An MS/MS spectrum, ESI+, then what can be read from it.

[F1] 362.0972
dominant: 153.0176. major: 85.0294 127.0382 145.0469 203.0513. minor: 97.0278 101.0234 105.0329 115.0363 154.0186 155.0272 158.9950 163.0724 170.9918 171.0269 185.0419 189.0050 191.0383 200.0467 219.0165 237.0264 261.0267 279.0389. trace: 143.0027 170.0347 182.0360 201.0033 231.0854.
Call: Formula candidates: C16H16N3O7+ (86% of fragment height). Low-mass fragments fit 101.0234 C4H5O3+. Retention 0.5 min.

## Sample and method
Source given for the study: food metagenome
Mass spectrometer: maXis
Method: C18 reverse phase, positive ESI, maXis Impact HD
Extract: ethanol-water
Material: beverage
Project: GFOP - Food - Plate1-26;28
Tags: Food, Global FoodOmics, GFOP, Beverage
